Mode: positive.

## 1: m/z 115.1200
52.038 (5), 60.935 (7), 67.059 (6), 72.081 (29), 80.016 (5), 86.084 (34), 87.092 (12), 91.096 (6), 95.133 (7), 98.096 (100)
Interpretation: Formula: undetermined. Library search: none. RT 71.1 min.

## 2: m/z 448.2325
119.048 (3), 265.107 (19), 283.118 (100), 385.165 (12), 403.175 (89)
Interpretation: Mass differences fit C2H7N to 403.175. Tentative formulas, best first: C24H34NO7+ (score 0.62, explains 95%). Under C24H34NO7+: fragment formulas: 403.175 C22H27O7+, 385.165 C22H25O6+, 283.118 C14H19O6+, 265.107 C14H17O5+. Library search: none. RT 71.6 min.

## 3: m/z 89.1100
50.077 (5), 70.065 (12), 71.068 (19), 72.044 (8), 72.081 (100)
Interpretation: Formula: undetermined. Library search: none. RT 71.7 min.

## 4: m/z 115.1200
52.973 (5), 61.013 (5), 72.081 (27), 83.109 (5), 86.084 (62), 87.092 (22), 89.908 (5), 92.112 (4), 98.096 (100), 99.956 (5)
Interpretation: Formula: undetermined. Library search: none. RT 71.8 min.

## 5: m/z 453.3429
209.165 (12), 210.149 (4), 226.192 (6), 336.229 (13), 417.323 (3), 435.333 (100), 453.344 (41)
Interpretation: Tentatively O=C1CCCCC(=O)NCCCCCCNC(=O)CCCCC(=O)NCCCCCCN1 (C24H44N4O4, [M+H]+). Estimated probability 0.64. RT 72.0 min.
Peaks: m/z 453.344 C24H45N4O4+ precursor; m/z 435.333 C24H43N4O3+; m/z 336.229 C18H30N3O3+; m/z 226.192 C12H24N3O+; m/z 209.165 C12H21N2O+
Chance of each structure for C24H44N4O4 [M+H]+: O=C1CCCCC(=O)NCCCCCCNC(=O)CCCCC(=O)NCCCCCCN1 (0.64); O=C1CCCCCNC(=O)CCCCCNC(=O)CCCCCNC(=O)CCCCCN1 (0.08); not listed (0.28)

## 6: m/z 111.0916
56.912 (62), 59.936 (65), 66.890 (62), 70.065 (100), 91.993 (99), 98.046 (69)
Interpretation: Ion formula probably C6H11N2+. Much of the strong signal is not assigned to this ion. RT 72.0 min.

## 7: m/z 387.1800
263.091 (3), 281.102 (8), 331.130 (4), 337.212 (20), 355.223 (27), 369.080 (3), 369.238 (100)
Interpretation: Ion formula probably C22H27O6+. The call may need more than this one scan. Much of the strong signal is not assigned to this ion. RT 72.1 min.

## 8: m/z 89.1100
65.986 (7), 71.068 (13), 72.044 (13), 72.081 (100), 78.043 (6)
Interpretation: Formula: undetermined. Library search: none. RT 72.2 min.

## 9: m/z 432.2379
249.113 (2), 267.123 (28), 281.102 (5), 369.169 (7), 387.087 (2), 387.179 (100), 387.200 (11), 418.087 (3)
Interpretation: Mass differences fit C2H7N to 387.179. Tentative formulas, best first: C24H34NO6+ (score 0.53, explains 71%). Under C24H34NO6+: peaks explained: 387.179 C22H27O6+, 369.169 C22H25O5+, 281.102 C14H17O6+, 267.123 C14H19O5+. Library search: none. RT 73.3 min.

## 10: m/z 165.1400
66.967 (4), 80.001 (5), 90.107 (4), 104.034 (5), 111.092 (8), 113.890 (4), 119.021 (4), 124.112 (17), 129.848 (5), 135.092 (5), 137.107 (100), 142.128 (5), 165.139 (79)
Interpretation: Ion C10H17N2+, likely [M+H]+ of C10H16N2; structure open. Estimated probability 0.87. RT 73.4 min.
Peaks: m/z 165.139 C10H17N2+ precursor; m/z 137.107 C8H13N2+; m/z 135.092 C8H11N2+; m/z 124.112 C8H14N+; m/z 111.092 C6H11N2+

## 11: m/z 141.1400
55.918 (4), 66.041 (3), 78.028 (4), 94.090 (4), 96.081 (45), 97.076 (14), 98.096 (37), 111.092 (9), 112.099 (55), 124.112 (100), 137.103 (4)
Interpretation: Ion C8H17N2+, likely [M+H]+ of C8H16N2; structure open. Estimated probability 0.89. RT 73.4 min.
Peaks: m/z 124.112 C8H14N+; m/z 111.092 C6H11N2+; m/z 98.096 C6H12N+; m/z 97.076 C5H9N2+; m/z 96.081 C6H10N+

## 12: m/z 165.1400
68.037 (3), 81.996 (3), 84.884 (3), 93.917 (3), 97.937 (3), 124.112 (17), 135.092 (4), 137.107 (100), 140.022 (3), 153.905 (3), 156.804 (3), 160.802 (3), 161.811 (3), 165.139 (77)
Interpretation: Ion C10H17N2+, likely [M+H]+ of C10H16N2; structure open. Estimated probability 0.87. RT 74.2 min.
Peaks: m/z 165.139 C10H17N2+ precursor; m/z 137.107 C8H13N2+; m/z 135.092 C8H11N2+; m/z 124.112 C8H14N+

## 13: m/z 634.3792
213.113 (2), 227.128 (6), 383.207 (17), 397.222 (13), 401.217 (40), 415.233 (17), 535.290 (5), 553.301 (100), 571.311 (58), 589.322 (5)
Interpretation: Ion formula probably C31H56NO12+. Estimated probability 0.62. RT 74.3 min.
Peaks: m/z 589.322 C29H49O12+; m/z 571.311 C29H47O11+; m/z 553.301 C29H45O10+; m/z 535.290 C29H43O9+; m/z 415.233 C21H35O8+; m/z 401.217 C20H33O8+; m/z 397.222 C21H33O7+; m/z 383.207 C20H31O7+; m/z 227.128 C12H19O4+

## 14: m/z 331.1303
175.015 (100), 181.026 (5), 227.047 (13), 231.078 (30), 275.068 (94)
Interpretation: Ion formula probably C15H24O6P+. Estimated probability 0.50. RT 74.4 min.
Peaks: m/z 275.068 C11H16O6P+; m/z 231.078 C10H16O4P+; m/z 227.047 C10H12O4P+; m/z 181.026 C5H10O5P+; m/z 175.015 C6H8O4P+
Chance of each structure for C15H23O6P [M+H]+: CCCCOP(=O)(OCC1(CO)COC1)Oc1ccccc1 (in silico) (0.15); not listed (0.85)

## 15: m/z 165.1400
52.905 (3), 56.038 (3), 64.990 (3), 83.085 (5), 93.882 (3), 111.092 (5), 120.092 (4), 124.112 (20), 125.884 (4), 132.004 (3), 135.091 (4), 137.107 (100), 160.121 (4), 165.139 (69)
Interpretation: Ion C10H17N2+, likely [M+H]+ of C10H16N2; structure open. Estimated probability 0.88. RT 74.7 min.
Peaks: m/z 165.139 C10H17N2+ precursor; m/z 137.107 C8H13N2+; m/z 135.091 C8H11N2+; m/z 124.112 C8H14N+; m/z 111.092 C6H11N2+; m/z 83.085 C6H11+

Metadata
Source given for the study: environmental samples
Mass spectrometer: LTQ Orbitrap Velos Pro
Study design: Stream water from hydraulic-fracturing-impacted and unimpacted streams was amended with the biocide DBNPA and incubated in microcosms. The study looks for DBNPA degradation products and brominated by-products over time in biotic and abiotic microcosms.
Run details: time: day 21; material: stream water; health: hydraulic fracturing impacted; microcosm type: abiotic; treatment: DBNPA biocide; setting: Laurel stream
Dataset: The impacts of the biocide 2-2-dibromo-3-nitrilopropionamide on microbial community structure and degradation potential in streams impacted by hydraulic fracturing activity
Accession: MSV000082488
